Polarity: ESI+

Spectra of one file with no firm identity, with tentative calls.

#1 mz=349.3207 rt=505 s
153.1021 11 C8H13N2O+
331.3103 16 C22H39N2+
349.3209 100 C22H41N2O+ precursor
Interpretation: Ion formula C22H41N2O+; adduct and structure open.

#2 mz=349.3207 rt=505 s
153.1021 12 C8H13N2O+
331.3102 17 C22H39N2+
349.3208 100 C22H41N2O+ precursor
Interpretation: Ion formula C22H41N2O+; adduct and structure open.

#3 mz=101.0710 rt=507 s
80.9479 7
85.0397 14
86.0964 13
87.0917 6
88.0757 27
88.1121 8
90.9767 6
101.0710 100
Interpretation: Ion formula C4H9N2O+; adduct and structure open. This scan alone may not settle the call.

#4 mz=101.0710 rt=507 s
59.0606 100 C2H7N2+
60.0446 5 C2H6NO+
101.0710 4 C4H9N2O+ precursor
Interpretation: C4H9N2O+; most likely C4H8N2O as [M+H]+. No structure assigned. Likely class: Carboxylic acids and derivatives.

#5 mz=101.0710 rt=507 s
59.0606 100 C2H7N2+
60.0446 6 C2H6NO+
101.0711 4 C4H9N2O+ precursor
Interpretation: C4H9N2O+; most likely C4H8N2O as [M+H]+. No structure assigned. Likely class: Carboxylic acids and derivatives.

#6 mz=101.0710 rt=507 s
59.0606 100 C2H7N2+
60.0446 5 C2H6NO+
Interpretation: C4H9N2O+; most likely C4H8N2O as [M+H]+. No structure assigned. Likely class: Carboxylic acids and derivatives.

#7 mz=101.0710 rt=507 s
59.0606 100 C2H7N2+
60.0446 5 C2H6NO+
Interpretation: C4H9N2O+; most likely C4H8N2O as [M+H]+. No structure assigned. Likely class: Carboxylic acids and derivatives.

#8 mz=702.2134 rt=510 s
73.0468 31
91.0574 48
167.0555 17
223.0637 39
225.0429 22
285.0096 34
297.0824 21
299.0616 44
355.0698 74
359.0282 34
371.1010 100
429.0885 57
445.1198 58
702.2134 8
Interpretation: Likely siloxane background ion.

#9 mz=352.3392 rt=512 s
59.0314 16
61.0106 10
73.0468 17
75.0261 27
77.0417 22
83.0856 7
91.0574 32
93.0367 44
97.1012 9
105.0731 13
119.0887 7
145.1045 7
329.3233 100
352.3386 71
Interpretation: By mass alone: 97.1012 C7H13+, 83.0856 C6H11+.

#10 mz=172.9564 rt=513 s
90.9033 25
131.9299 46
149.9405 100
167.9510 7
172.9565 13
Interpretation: Likely inorganic or metal-containing ion.

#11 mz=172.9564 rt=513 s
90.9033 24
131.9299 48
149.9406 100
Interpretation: Likely inorganic or metal-containing ion.

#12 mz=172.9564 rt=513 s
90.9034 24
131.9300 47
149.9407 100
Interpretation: Likely inorganic or metal-containing ion.

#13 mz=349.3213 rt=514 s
137.1074 5 C8H13N2+
331.3108 68 C22H39N2+
349.3214 100 C22H41N2O+ precursor
Interpretation: C22H41N2O+; most likely C22H40N2O as [M+H]+. No structure assigned.

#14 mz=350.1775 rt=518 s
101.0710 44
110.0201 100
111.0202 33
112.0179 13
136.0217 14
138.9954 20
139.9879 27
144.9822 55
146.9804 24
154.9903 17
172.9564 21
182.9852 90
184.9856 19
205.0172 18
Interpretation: By mass alone: 101.0710 C4H9N2O+.

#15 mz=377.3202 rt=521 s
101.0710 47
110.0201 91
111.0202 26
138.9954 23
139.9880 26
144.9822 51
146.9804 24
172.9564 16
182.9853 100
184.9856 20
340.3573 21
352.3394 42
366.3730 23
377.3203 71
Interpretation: Ion formula C28H41+; adduct and structure open. This scan alone may not settle the call. Much of the strong signal is not assigned to this ion.

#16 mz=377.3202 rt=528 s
69.0700 24 C5H9+
157.1014 10 C12H13+
377.3192 100 C28H41+ precursor
Interpretation: Ion formula C28H41+; adduct and structure open. This scan alone may not settle the call.

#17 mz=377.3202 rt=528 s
69.0700 20 C5H9+
157.1013 9 C12H13+
377.3204 100 C28H41+ precursor
Interpretation: Ion formula C28H41+; adduct and structure open. This scan alone may not settle the call.

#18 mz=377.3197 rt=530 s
69.0699 27 C5H9+
157.1011 9 C12H13+
377.3190 100 C28H41+ precursor
Interpretation: Ion formula C28H41+; adduct and structure open. This scan alone may not settle the call.

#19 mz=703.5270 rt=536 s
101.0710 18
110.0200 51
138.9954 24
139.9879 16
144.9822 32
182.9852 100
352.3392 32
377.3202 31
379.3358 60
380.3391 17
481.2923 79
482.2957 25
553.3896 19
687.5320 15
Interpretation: By mass alone: 101.0710 C4H9N2O+.

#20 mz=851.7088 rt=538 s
377.3197 12 C28H41+
378.3228 4
851.7087 100 C53H96NaO6+ precursor
Interpretation: C53H96NaO6+; most likely C53H96O6 as [M+Na]+. No structure assigned. Likely class: Glycerolipids. This scan alone may not settle the call.

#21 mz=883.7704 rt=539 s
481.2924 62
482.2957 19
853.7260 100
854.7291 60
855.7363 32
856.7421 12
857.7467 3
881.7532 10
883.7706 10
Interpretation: Best ion formula, uncertain: C55H104NaO6+. This scan alone may not settle the call.

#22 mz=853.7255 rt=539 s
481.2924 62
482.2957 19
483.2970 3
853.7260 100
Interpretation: Best ion formula, uncertain: C53H98NaO6+. This scan alone may not settle the call.

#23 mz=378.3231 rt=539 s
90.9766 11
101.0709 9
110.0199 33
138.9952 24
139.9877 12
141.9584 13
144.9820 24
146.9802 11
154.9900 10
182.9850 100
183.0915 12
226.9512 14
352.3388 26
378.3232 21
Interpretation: Ion formula C28H41+; adduct and structure open. What was isolated is the M+1 isotope of that ion.

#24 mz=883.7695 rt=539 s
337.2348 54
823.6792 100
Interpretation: Best ion formula, uncertain: C55H104NaO6+. This scan alone may not settle the call.

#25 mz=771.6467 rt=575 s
57.0701 3 C4H9+
67.0543 2 C5H7+
69.0700 1 C5H9+
71.0856 2 C5H11+
81.0700 2 C6H9+
83.0856 1 C6H11+
85.1012 1 C6H13+
95.0855 3 C7H11+
109.1012 1 C8H13+
515.4081 2 C31H56NaO4+
517.4235 2
771.6458 100 C47H88NaO6+ precursor
Interpretation: C47H88NaO6+; most likely C47H88O6 as [M+Na]+. No structure assigned. Likely class: Glycerolipids.

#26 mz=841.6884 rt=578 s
67.0543 2 C5H7+
69.0700 2 C5H9+
81.0699 2 C6H9+
83.0855 2 C6H11+
95.0856 2 C7H11+
97.1012 2 C7H13+
121.1012 2 C9H13+
135.1168 1 C10H15+
295.2242 2 C16H32NaO3+
587.4641 3 C35H64NaO5+
841.6904 100 C51H94NaO7+ precursor
Interpretation: Best ion formula, uncertain: C51H94NaO7+. This spectrum alone may not be enough to confirm it.

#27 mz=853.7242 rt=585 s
67.0543 3 C5H7+
69.0699 3 C5H9+
71.0855 2 C5H11+
81.0698 4 C6H9+
83.0854 3 C6H11+
95.0854 4 C7H11+
97.1011 2 C7H13+
109.1011 2 C8H13+
121.1010 2 C9H13+
286.9898 2
571.4685 1 C35H64NaO4+
597.4839 2 C37H66NaO4+
599.4998 3 C37H68NaO4+
853.7244 100 C53H98NaO6+ precursor
Interpretation: C53H98NaO6+; most likely C53H98O6 as [M+Na]+. No structure assigned. Likely class: Glycerolipids.

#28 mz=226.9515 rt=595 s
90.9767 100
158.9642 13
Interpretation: Probably not a sample metabolite as such: salt cluster ion, C3HO4F3Na3+.

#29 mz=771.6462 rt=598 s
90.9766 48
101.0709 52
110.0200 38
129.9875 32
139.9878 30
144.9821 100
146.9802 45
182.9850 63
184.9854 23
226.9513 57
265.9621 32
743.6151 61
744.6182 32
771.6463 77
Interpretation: Best ion formula, uncertain: C47H88NaO6+. This scan alone may not settle the call. Much of the strong signal is not assigned to this ion.
